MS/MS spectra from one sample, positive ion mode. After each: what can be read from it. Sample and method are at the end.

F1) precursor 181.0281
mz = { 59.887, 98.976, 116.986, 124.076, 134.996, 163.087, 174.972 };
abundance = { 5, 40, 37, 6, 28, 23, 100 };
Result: Likely inorganic or metal-containing ion. Estimated probability 0.80. Eluted at 952 s.

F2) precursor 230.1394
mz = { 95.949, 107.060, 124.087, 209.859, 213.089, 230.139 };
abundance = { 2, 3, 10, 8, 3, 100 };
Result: Ion formula probably C12H16N5+. Eluted at 957 s.

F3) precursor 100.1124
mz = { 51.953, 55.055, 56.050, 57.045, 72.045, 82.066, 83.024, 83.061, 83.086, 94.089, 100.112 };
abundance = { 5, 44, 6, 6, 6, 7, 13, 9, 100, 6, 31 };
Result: Ion formula probably C6H14N+. Class: Organonitrogen compounds. Estimated probability 0.88. Eluted at 954 s.
Peak assignments: 55.055 C4H7+ (loss of C2H7N); 56.050 C3H6N+ (loss of C3H8); 83.086 C6H11+ (loss of NH3); 100.112 C6H14N+ precursor

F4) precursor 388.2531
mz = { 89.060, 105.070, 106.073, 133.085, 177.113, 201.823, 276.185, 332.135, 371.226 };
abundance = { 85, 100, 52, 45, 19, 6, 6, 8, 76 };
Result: Likely Octaethylene glycol, OCCOCCOCCOCCOCCOCCOCCOCCO or a close isomer (C16H34O9, [M+NH4]+). Estimated probability 0.87. Eluted at 1076 s.
Peak assignments: 89.060 C4H9O2+; 105.070 C8H9+; 133.085 C6H13O3+; 177.113 C8H17O4+
Possible structures for C16H34O9 [M+NH4]+ (probability): Octaethylene glycol, OCCOCCOCCOCCOCCOCCOCCOCCO (0.43); not listed (0.57)

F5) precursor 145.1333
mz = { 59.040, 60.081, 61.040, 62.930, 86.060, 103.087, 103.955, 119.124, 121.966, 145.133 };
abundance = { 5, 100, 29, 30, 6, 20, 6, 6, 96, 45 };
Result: [M+H]+ of C7H16N2O; a weak lead is 1,3-Dipropan-2-ylurea, CC(C)NC(=O)NC(C)C or something close to it. Estimated probability 0.63. Eluted at 914 s.
Peak assignments: 60.081 C3H10N+ (loss of C4H7NO); 86.060 C4H8NO+ (loss of C3H9N); 103.087 C4H11N2O+ (loss of C3H6); 145.133 C7H17N2O+ precursor
Possible structures for C7H16N2O [M+H]+ (probability): 1,3-Dipropan-2-ylurea, CC(C)NC(=O)NC(C)C (0.50); not listed (0.50)

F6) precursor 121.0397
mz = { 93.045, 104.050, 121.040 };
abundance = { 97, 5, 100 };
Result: Ion formula probably C6H5N2O+. This scan alone may not settle the call. Estimated probability 0.71. Eluted at 1015 s.
Peak assignments: 93.045 C5H5N2+ (loss of CO); 121.040 C6H5N2O+ precursor

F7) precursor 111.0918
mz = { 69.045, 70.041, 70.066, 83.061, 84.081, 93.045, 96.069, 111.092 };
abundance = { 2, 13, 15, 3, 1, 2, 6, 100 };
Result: Ion formula probably C6H11N2+. Estimated probability 0.80. Eluted at 1067 s.
Peak assignments: 69.045 C3H5N2+ (loss of C3H6); 70.066 C4H8N+ (loss of C2H3N); 83.061 C4H7N2+ (loss of C2H4); 84.081 C5H10N+ (loss of HCN); 111.092 C6H11N2+ precursor

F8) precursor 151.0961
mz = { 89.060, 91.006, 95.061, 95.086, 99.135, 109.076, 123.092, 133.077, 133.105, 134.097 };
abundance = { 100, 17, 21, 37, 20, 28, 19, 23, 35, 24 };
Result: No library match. No confident formula. Small ions: 123.092 C7H11N2+, 95.061 C5H7N2+, 89.060 C4H9O2+. Commonly read as 89.060 (polyethylene glycol unit), though other structures fit. Eluted at 1076 s.

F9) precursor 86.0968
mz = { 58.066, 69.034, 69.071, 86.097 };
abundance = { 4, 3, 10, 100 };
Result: C5H12N+; most likely C5H11N as [M+H]+. No structure assigned. Estimated probability 0.90. Eluted at 1053 s.
Peak assignments: 58.066 C3H8N+ (loss of C2H4); 69.071 C5H9+ (loss of NH3); 86.097 C5H12N+ precursor
Possible structures for C5H11N [M+H]+ (probability): Piperidine, C1CCNCC1 (0.20); 3-methylbutan-1-imine, CC(C)CC=N (0.10); 2-methylbutan-1-imine, CCC(C)C=N (0.04); not listed (0.66)

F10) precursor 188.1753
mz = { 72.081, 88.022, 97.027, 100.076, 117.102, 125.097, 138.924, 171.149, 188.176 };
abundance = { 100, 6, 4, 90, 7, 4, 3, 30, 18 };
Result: [M+H]+ of C9H21N3O, probably N1-Acetylspermidine, CC(=O)NCCCNCCCCN. Class: Carboximidic acids and derivatives. Estimated probability 0.71. Eluted at 976 s.
Peak assignments: 72.081 C4H10N+ (piece *CCCCN); 100.076 C5H10NO+ (piece *CCCNC(C)=O); 117.102 C5H13N2O+ (piece *NCCCNC(C)=O); 171.149 C9H19N2O+ (loss of NH3); 188.176 C9H22N3O+ precursor
Possible structures for C9H21N3O [M+H]+ (probability): N1-Acetylspermidine, CC(=O)NCCCNCCCCN (0.71); not listed (0.29)

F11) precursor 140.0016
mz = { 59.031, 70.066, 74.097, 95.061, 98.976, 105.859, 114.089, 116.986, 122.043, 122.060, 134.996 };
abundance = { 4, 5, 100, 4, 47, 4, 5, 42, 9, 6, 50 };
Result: Likely inorganic or metal-containing ion. This scan alone may not settle the call. Estimated probability 0.77. Eluted at 968 s.

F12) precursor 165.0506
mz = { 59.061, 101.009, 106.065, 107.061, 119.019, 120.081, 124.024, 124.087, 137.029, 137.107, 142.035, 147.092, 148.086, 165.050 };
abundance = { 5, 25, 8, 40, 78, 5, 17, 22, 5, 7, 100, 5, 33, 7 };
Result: Probably not a sample metabolite as such: magnesium adduct ion, MgC6H9N2O2+. Estimated probability 0.51. Eluted at 967 s.

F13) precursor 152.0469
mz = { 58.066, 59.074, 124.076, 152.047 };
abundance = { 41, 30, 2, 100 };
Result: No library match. Formula candidates: C4H11NO3P+ (score 0.21, explains 57%). Small ions: 58.066 C3H8N+. Eluted at 982 s.

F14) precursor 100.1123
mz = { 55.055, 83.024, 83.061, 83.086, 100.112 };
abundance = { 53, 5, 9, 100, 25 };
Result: The ion is C6H14N+. This scan alone may not settle the call. Estimated probability 0.92. Eluted at 1015 s.
Peak assignments: 55.055 C4H7+ (loss of C2H7N); 83.086 C6H11+ (loss of NH3); 100.112 C6H14N+ precursor

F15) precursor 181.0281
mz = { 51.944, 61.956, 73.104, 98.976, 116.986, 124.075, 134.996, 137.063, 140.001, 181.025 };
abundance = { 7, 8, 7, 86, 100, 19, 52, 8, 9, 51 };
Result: Probably not a sample metabolite as such: calcium adduct ion, CaC9H10Na+. Estimated probability 0.95. Eluted at 1087 s.

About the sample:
Sample origin: Homo sapiens
Mass spectrometer: Q-Exactive HF
Sample: treatment: after mindfulness training; time: after training
Project: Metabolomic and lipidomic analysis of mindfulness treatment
